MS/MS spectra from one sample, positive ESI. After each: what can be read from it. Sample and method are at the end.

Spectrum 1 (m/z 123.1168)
strong (>30%): 72.937 81.070 [C6H9+ (loss of C3H6)] 90.948
medium (5-30%): 55.935 67.055 [C5H7+ (loss of C4H8)] 79.054 [C6H7+ (loss of C3H8)] 95.049 95.086 [C7H11+ (loss of C2H4)] 108.959 113.964 123.117 [C9H15+ (precursor)]
weak (<5%): 55.055
Result: The ion is C9H15+. This scan alone may not settle the call. Estimated probability 0.98. Eluted at 2.6 min.

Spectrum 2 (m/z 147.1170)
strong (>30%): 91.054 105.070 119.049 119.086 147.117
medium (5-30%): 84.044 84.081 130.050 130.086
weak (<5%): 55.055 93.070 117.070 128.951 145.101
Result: Mass differences fit C2H4 to 119.086, C3H6 to 105.070, C4H8 to 91.054. By mass alone: 145.101 C11H13+, 119.086 C9H11+, 105.070 C8H9+, 91.054 C7H7+. Often a marker: 91.054 (benzyl or tropylium); isomers are possible. Eluted at 2.6 min.

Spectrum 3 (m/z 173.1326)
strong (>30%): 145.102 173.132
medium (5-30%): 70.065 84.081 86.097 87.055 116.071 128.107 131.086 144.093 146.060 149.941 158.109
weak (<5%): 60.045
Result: Mass differences fit C2H4 to 145.102, C3H6 to 131.086. By mass alone: 145.102 C11H13+, 131.086 C10H11+. Eluted at 2.6 min.

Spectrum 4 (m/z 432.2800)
strong (>30%): 89.060 [C4H9O2+ from *CCOCCO] 133.086 [C6H13O3+ from *CCOCCOCCO]
medium (5-30%): 70.066 72.081 84.081 149.060 [C9H9O2+] 153.134 177.054 [C10H9O3+] 177.113 [C8H17O4+ from *CCOCCOCCOCCO] 178.059 179.118
Result: Likely Nonaethylene glycol, OCCOCCOCCOCCOCCOCCOCCOCCOCCO (C18H38O10, [M+NH4]+). Likely class: Organooxygen compounds. Estimated probability 0.84. Eluted at 2.6 min.
Candidates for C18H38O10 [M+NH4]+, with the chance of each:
  Nonaethylene glycol, OCCOCCOCCOCCOCCOCCOCCOCCOCCO, p=0.84
  other, p=0.16

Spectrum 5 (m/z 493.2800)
strong (>30%): 98.096 [C6H12N+] 155.118 [C8H15N2O+] 265.086 [C17H13O3+] 493.282 [C28H37N4O4+ (precursor)]
medium (5-30%): 84.081 [C5H10N+] 100.076 [C5H10NO+] 112.112 [C7H14N+] 119.049 [C8H7O+] 120.057 [C8H8O+•] 173.208 214.192 [C11H24N3O+] 229.203 [C11H25N4O+] 251.070 [C16H11O3+] 404.162
Result: [M+H]+ of C28H36N4O4; a weak lead is O=C1C2c3cc(ccc3OC2c2ccc(O)cc2)C2CC(O)=NCCCN1CCCCNCCCN2 or something close to it. Estimated probability 0.51. Eluted at 2.7 min.
Candidates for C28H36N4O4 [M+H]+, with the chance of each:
  O=C1C2c3cc(ccc3OC2c2ccc(O)cc2)C2CC(O)=NCCCN1CCCCNCCCN2, p=0.35
  O=C1CC2NCCCNCCCCN(CCCN1)C(=O)C=Cc1ccc(O)c(c1)Oc1ccc2cc1, p=0.12
  O=C1CC2NCCCNCCCCN(CCCN1)C(=O)C1c3c(cccc32)OC1c1ccc(O)cc1, p=0.11
  O=C1CC2NCCCCNCCCN(CCCN1)C(=O)C1c3cc2ccc3OC1c1ccc(O)cc1, p=0.06
  other, p=0.36

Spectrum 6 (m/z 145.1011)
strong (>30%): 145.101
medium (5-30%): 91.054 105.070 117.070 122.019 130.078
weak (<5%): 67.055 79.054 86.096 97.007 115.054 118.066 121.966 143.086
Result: Mass differences fit C2H4 to 117.070, C6H6 to 67.055. By mass alone: 143.086 C11H11+, 117.070 C9H9+, 105.070 C8H9+, 91.054 C7H7+, 67.055 C5H7+. Often a marker: 91.054 (benzyl or tropylium); isomers are possible. Eluted at 2.7 min.

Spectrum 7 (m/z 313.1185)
strong (>30%): 126.055 [C6H8NO2+ (loss of C11H9NO2)] 184.061 [C8H10NO4+ (loss of C9H7N)] 188.071 [C11H10NO2+ (loss of C6H7NO2)] 313.118 [C17H17N2O4+ (precursor)]
medium (5-30%): 123.044 [C7H7O2+ (loss of C10H10N2O2)] 130.065 [C9H8N+ (loss of C8H9NO4)] 138.055 [C7H8NO2+ (loss of C10H9NO2)] 146.060 [C9H8NO+ (loss of C8H9NO3)] 295.096
weak (<5%): 86.096 136.040 144.081 [C10H10N+ (loss of C7H7NO4)] 170.060 [C11H8NO+ (loss of C6H9NO3)] 243.065
Result: Tentatively Calipyridone C, Cc1cc(O)cc(=O)n1C(Cc1c[nH]c2ccccc12)C(=O)O (C17H16N2O4, [M+H]+). Estimated probability 0.51. Eluted at 2.7 min.
Candidates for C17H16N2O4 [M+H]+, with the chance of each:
  Calipyridone C, Cc1cc(O)cc(=O)n1C(Cc1c[nH]c2ccccc12)C(=O)O, p=0.51
  other, p=0.49

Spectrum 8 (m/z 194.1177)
strong (>30%): 135.044 [C8H7O2+ (loss of C3H9N)] 194.117 [C11H16NO2+ (precursor)]
medium (5-30%): 58.066 [C3H8N+ (loss of C8H8O2)]
weak (<5%): 94.065 105.069 107.049 [C7H7O+ (loss of C4H9NO)] 123.044 124.048 133.101 [C10H13+ (loss of CH3NO2)] 134.104 140.028 147.118 149.059 [C9H9O2+ (loss of C2H7N)] 156.942
Result: Tentatively (4-carboxyphenyl)methyl-trimethylazanium, C[N+](C)(C)Cc1ccc(C(=O)O)cc1 (C11H16NO2, [M]+). Estimated probability 0.56. Eluted at 2.8 min.
Candidates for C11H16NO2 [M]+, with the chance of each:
  (4-carboxyphenyl)methyl-trimethylazanium, C[N+](C)(C)Cc1ccc(C(=O)O)cc1, p=0.56
  (3-carboxyphenyl)methyl-trimethylazanium, C[N+](C)(C)Cc1cccc(C(=O)O)c1, p=0.06
  other, p=0.38

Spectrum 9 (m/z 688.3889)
strong (>30%): 86.097 [C5H12N+] 131.118 [C6H15N2O+] 242.150 [C11H20N3O3+]
medium (5-30%): 72.081 [C4H10N+] 84.044 [C4H6NO+] 95.916 132.101 204.064 [C7H6N7O+] 225.123 [C11H17N2O3+] 228.064 [C9H6N7O+] 258.111 286.241 339.055 523.038
Result: Ion C30H54N7O11+, likely [M+H]+ of C30H53N7O11; structure open. This scan alone may not settle the call. Estimated probability 0.70. Eluted at 2.8 min.

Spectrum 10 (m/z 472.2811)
strong (>30%): 72.081 [C4H10N+] 206.118 [C12H16NO2+] 236.128 [C13H18NO3+] 472.282 [C26H38N3O5+ (precursor)]
medium (5-30%): 53.950 84.081 [C5H10N+] 86.096 [C5H12N+] 107.049 [C7H7O+] 117.842 137.060 [C8H9O2+] 297.880 321.121 347.687 455.260
Result: Ion formula probably C26H38N3O5+. Estimated probability 0.57. Eluted at 2.9 min.
Candidates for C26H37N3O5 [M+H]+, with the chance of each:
  COc1cc(CCC(=O)NCCCCNCCCNC(=O)CCc2ccc(O)cc2)ccc1O (in silico), p=0.11
  other, p=0.89

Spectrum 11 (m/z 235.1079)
strong (>30%): 191.081 [C10H11N2O2+ (loss of C2H4O)] 217.097 [C12H13N2O2+ (loss of H2O)] 235.108 [C12H15N2O3+ (precursor)]
medium (5-30%): 147.092 [C9H11N2+ (loss of C3H4O3)] 173.071 [C10H9N2O+ (loss of C2H6O2)] 189.102 [C11H13N2O+ (loss of CH2O2)]
weak (<5%): 145.076 161.107 [C10H13N2+ (loss of C2H2O3)] 192.085 218.101
Result: Tentatively 4-(2-hydroxyethyl)-6,7-dimethyl-1H-quinoxaline-2,3-dione, Cc1cc2[nH]c(=O)c(=O)n(CCO)c2cc1C (C12H14N2O3, [M+H]+). Estimated probability 0.56. Eluted at 2.9 min.
Candidates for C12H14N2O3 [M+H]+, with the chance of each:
  4-(2-hydroxyethyl)-6,7-dimethyl-1H-quinoxaline-2,3-dione, Cc1cc2[nH]c(=O)c(=O)n(CCO)c2cc1C, p=0.56
  other, p=0.44

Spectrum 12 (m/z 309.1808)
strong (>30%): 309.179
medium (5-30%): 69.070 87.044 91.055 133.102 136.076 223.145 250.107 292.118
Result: Mass differences fit C3H9N to 250.107. By mass alone: 136.076 C8H10NO+, 133.102 C10H13+, 91.055 C7H7+, 87.044 C4H7O2+, 69.070 C5H9+. Often a marker: 136.076 (tyrosine immonium), 91.055 (benzyl or tropylium); isomers are possible. Eluted at 2.9 min.

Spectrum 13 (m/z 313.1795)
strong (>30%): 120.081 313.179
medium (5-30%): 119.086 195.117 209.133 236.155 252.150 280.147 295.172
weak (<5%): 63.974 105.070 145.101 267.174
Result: By mass alone: 120.081 C8H10N+, 119.086 C9H11+. Often a marker: 120.081 (phenylalanine immonium); isomers are possible. Eluted at 2.9 min.

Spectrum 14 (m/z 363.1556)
strong (>30%): 152.071 [C8H10NO2+] 166.086 [C9H12NO2+ (loss of C9H11NO4)] 194.081 [C10H12NO3+ (loss of C8H11NO3)]
medium (5-30%): 76.983 84.081 [C5H10N+] 124.076 [C7H10NO+] 148.075 151.063 194.926 303.134 [C16H19N2O4+ (loss of C2H4O2)] 363.152 [C18H23N2O6+ (precursor)]
weak (<5%): 85.109 185.179
Result: Ion formula probably C18H23N2O6+. Estimated probability 0.50. Eluted at 2.9 min.

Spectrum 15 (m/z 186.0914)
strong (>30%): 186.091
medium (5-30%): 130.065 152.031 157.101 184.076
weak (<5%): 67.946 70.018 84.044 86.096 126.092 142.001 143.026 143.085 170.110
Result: Ion formula probably C12H12NO+. This scan alone may not settle the call. Eluted at 3.0 min.

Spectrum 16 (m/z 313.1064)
strong (>30%): 149.060 [C9H9O2+ (loss of C9H8O3)]
medium (5-30%): 165.055 [C9H9O3+ (loss of C9H8O2)] 295.096 [C18H15O4+ (loss of H2O)] 313.107 [C18H17O5+ (precursor)]
weak (<5%): 121.065 123.044 150.063
Result: Ion C18H17O5+, likely [M+H]+ of C18H16O5; structure open. Estimated probability 0.72. Eluted at 3.0 min.

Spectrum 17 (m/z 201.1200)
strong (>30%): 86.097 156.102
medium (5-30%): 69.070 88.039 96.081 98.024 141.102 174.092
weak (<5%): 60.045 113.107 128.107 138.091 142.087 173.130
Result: By mass alone: 86.097 C5H12N+. Often a marker: 86.097 (leucine or isoleucine immonium); isomers are possible. Eluted at 3.0 min.

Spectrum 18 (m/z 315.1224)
strong (>30%): 107.049 [C7H7O+] 149.060 [C9H9O2+ (loss of C9H10O3)]
medium (5-30%): 62.937 84.081 123.044 [C7H7O2+ (loss of C11H12O3)] 220.893 279.103 [C18H15O3+ (loss of 2 H2O)] 315.125 [C18H19O5+ (precursor)]
weak (<5%): 117.057
Result: Ion C18H19O5+, likely [M+H]+ of C18H18O5; structure open. Estimated probability 0.96. Eluted at 3.0 min.
Candidates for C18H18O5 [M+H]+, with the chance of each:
  4-Hydroxyenterolactone, O=C1OCC(Cc2cccc(O)c2)C1Cc1ccc(O)c(O)c1, p=0.23
  4'-Hydroxyenterolactone, O=C1OCC(Cc2ccc(O)c(O)c2)C1Cc1cccc(O)c1, p=0.20
  5-Hydroxyenterolactone, O=C1OCC(Cc2cccc(O)c2)C1Cc1cc(O)cc(O)c1, p=0.06
  2'-Hydroxyenterolactone, O=C1OCC(Cc2cccc(O)c2O)C1Cc1cccc(O)c1, p=0.05
  other, p=0.46

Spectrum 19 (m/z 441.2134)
strong (>30%): 98.060 [C5H8NO+] 225.091 [C15H13O2+] 441.213 [C23H29N4O5+ (precursor)]
medium (5-30%): 55.055 [C4H7+] 72.081 [C4H10N+] 97.076 [C5H9N2+] 114.103 [C5H12N3+] 115.087 [C5H11N2O+] 140.082 [C6H10N3O+] 157.109 [C6H13N4O+] 267.102 [C17H15O3+ (loss of C6H14N4O2)] 285.112 [C17H17O4+ (loss of C6H12N4O)]
weak (<5%): 70.065 [C4H8N+] 223.075
Result: Ion C23H29N4O5+, likely [M+H]+ of C23H28N4O5; structure open. Estimated probability 0.76. Eluted at 3.0 min.
Candidates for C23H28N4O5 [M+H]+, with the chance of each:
  N=C(N)NCCCCNC(=O)C1c2cc(CCC(=O)O)ccc2OC1c1ccc(O)cc1 (in silico), p=0.13
  N=C(N)NCCCCNC(=O)C1C(c2ccc(O)cc2)C(C(=O)O)C1c1ccc(O)cc1 (in silico), p=0.03
  other, p=0.84

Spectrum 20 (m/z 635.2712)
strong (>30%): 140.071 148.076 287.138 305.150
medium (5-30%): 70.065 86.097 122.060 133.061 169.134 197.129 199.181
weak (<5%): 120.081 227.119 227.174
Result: By mass alone: 169.134 C9H17N2O+, 140.071 C7H10NO2+, 122.060 C7H8NO+, 86.097 C5H12N+, 70.065 C4H8N+. Often a marker: 86.097 (leucine or isoleucine immonium); isomers are possible. Eluted at 3.0 min.

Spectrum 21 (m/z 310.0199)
strong (>30%): 228.048 [C13H10NOS+ (loss of H2O3S)] 229.055 [C13H11NOS+•]
medium (5-30%): 310.020 [C13H12NO4S2+ (precursor)]
weak (<5%): 57.895 81.070 82.870 84.081 93.070 99.081 105.070 109.065 159.829 291.194 292.153
Result: Ion formula probably C13H12NO4S2+. Estimated probability 0.60. Eluted at 3.1 min.

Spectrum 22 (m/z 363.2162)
strong (>30%): 147.117 [C11H15+] 193.122 [C12H17O2+ (loss of C9H14O3)] 363.220 [C21H31O5+ (precursor)]
medium (5-30%): 105.070 [C8H9+] 181.050 [C9H9O4+ (loss of C12H22O)] 183.213 285.322 319.884
weak (<5%): 50.016 112.152
Result: Ion C21H31O5+, likely [M+H]+ of C21H30O5; structure open. Estimated probability 0.71. Eluted at 3.1 min.

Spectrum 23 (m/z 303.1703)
strong (>30%): 180.102 [C10H14NO2+ (loss of C7H9NO)]
medium (5-30%): 124.076 [C7H10NO+ (loss of C10H13NO2)] 243.149 [C15H19N2O+ (loss of C2H4O2)] 303.170 [C17H23N2O3+ (precursor)]
weak (<5%): 50.921 73.014 80.088 111.952
Result: Ion C17H23N2O3+, likely [M+H]+ of C17H22N2O3; structure open. Estimated probability 0.88. Eluted at 3.1 min.
Candidates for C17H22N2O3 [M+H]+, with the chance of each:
  CCC1=C(C)C(=O)NC1=Cc1[nH]c(C)c(CCC(=O)O)c1C, p=0.17
  CCC1=C(C)C(=O)NC1=Cc1[nH]c(C)c(CC(=O)OC)c1C, p=0.04
  C=CC1=C(C)C(Cc2[nH]cc(CCC(=O)OC)c2C)NC1=O, p=0.04
  other, p=0.75

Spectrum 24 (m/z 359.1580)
strong (>30%): 204.063 [C9H11NNaO3+ (loss of C8H13NO2)] 359.158 [C17H24N2NaO5+ (precursor)]
medium (5-30%): 146.058 [C7H9NNaO+] 206.042 [C8H9NNaO4+ (loss of C9H15NO)]
weak (<5%): 86.097 [C5H12N+] 185.998 201.084 203.055 220.058 221.067 327.131
Result: Ion formula probably C17H24N2NaO5+. Estimated probability 0.62. Eluted at 3.1 min.

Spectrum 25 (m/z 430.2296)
strong (>30%): 70.065 [C4H8N+] 273.123 [C15H17N2O3+ (loss of C3H15N3O4)]
medium (5-30%): 84.081 [C5H10N+] 101.071 [C4H9N2O+] 228.135 [C10H18N3O3+] 229.119 [C10H17N2O4+] 246.143 327.971 378.396
Result: Ion C18H32N5O7+, likely [M+H]+ of C18H31N5O7; structure open. This scan alone may not settle the call. Estimated probability 0.87. Eluted at 3.2 min.
Candidates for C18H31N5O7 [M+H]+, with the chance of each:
  CC(C)C(NC(=O)C(CCC(N)=O)NC(=O)C(CO)NC(=O)C1CCCN1)C(=O)O (in silico), p=0.17
  other, p=0.83

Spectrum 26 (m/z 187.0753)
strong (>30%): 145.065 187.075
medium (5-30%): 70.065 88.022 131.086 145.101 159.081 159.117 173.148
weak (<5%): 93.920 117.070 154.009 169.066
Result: Mass differences fit CO to 159.081, C2H2O to 145.065. By mass alone: 131.086 C10H11+, 70.065 C4H8N+. Often a marker: 70.065 (proline immonium); isomers are possible. Eluted at 3.3 min.

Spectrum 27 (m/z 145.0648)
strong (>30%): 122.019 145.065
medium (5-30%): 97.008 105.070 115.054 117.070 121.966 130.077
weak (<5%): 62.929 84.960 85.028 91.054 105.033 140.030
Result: The ion is C10H9O+. This scan alone may not settle the call. Much of the strong signal is not assigned to this ion. Eluted at 3.3 min.

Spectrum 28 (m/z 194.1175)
strong (>30%): 135.044 [C8H7O2+ (loss of C3H9N)] 194.117 [C11H16NO2+ (precursor)]
medium (5-30%): 58.066 [C3H8N+ (loss of C8H8O2)]
weak (<5%): 51.007 67.055 71.048 84.081 91.054 105.070 107.049 [C7H7O+ (loss of C4H9NO)] 119.086 121.032 159.151 175.112
Result: Tentatively (4-carboxyphenyl)methyl-trimethylazanium, C[N+](C)(C)Cc1ccc(C(=O)O)cc1 (C11H16NO2, [M]+). Estimated probability 0.56. Eluted at 3.3 min.
Candidates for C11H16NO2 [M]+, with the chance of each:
  (4-carboxyphenyl)methyl-trimethylazanium, C[N+](C)(C)Cc1ccc(C(=O)O)cc1, p=0.56
  (3-carboxyphenyl)methyl-trimethylazanium, C[N+](C)(C)Cc1cccc(C(=O)O)c1, p=0.06
  other, p=0.38

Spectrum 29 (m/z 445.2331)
strong (>30%): 72.081 [C4H10N+] 137.060 [C8H9O2+] 250.144 [C14H20NO3+ (loss of C10H13NO3)] 267.170 [C14H23N2O3+ (loss of C10H10O3)]
medium (5-30%): 179.070 [C10H11O3+] 249.160 [C14H21N2O2+ (loss of C10H12O4)] 445.233 [C24H33N2O6+ (precursor)]
weak (<5%): 89.107 251.147 268.174
Result: Tentatively JBIR-94, COc1cc(CCC(=O)NCCCCNC(=O)CCc2ccc(O)c(OC)c2)ccc1O (C24H32N2O6, [M+H]+). Likely class: Phenols. Estimated probability 0.70. Eluted at 3.4 min.
Candidates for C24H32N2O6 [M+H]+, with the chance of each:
  JBIR-94, COc1cc(CCC(=O)NCCCCNC(=O)CCc2ccc(O)c(OC)c2)ccc1O, p=0.70
  other, p=0.30

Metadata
Organism or sample type: Mus musculus
Instrument: Q Exactive
Preparation in this study: Fecal pellets extracted in 50% methanol with bead homogenization, dried and resuspended in 50% methanol with sulfadimethoxine. Injected 5 uL on a C18 Kinetex column, water/acetonitrile with formic acid, Q Exactive positive mode DDA.
Method: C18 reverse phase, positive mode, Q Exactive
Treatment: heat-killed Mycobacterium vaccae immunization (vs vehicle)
Time: day 62
Setting: chronic disruption of rhythms
Strain: C57BL/6N
Latitude and longitude as deposited: 40.10 N, 107.25 W
Material: feces
Social defeat: SD
Project: ONR Primary - Stool
Tags: GNPS, stool, sleep, metabolomics
